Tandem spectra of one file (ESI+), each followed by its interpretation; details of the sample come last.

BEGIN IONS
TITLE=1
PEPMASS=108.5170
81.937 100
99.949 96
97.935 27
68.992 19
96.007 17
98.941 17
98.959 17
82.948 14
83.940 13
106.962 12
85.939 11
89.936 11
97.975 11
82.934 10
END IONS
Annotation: Likely inorganic or metal-containing ion. Confidence 0.80. Retention time: 4.6 min.

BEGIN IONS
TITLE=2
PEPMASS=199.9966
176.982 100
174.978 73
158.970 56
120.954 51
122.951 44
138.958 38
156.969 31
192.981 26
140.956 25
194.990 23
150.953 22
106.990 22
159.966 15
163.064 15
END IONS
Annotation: Likely inorganic or metal-containing ion. Confidence 0.65. Retention time: 5.0 min.

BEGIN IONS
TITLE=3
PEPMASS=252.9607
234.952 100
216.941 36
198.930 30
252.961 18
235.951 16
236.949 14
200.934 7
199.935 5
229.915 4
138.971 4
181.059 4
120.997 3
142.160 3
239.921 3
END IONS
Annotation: Likely inorganic or metal-containing ion. Confidence 0.80. Retention time: 5.4 min.

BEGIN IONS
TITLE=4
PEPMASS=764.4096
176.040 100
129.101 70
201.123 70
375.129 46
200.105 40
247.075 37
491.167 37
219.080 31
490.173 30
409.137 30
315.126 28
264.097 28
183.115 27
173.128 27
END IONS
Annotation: No confident match or formula. Retention time: 6.5 min.

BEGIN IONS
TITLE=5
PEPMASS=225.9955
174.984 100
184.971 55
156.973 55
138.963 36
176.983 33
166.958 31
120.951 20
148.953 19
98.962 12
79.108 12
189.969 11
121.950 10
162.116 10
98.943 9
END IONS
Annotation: Likely inorganic or metal-containing ion. Confidence 0.65. Retention time: 5.5 min.

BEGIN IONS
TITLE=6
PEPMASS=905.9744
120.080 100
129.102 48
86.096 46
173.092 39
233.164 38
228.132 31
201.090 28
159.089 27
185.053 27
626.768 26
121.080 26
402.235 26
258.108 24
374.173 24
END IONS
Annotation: Unassigned. Retention time: 6.4 min.

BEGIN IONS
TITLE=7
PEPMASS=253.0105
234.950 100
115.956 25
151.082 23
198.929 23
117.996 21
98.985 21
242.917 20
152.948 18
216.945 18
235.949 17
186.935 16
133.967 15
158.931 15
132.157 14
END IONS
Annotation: Likely inorganic or metal-containing ion. Confidence 0.65. Retention time: 5.0 min.

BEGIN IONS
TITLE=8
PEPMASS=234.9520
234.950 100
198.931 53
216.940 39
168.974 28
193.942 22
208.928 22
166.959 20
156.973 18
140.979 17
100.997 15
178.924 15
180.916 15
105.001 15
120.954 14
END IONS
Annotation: Likely inorganic or metal-containing ion. Confidence 0.65. Retention time: 5.2 min.

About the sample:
Mass spectrometer: maXis
Run type: blank
Method: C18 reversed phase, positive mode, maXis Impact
Title: Metabolome vs Metagenome Project
Keywords: Bacteria, ISS
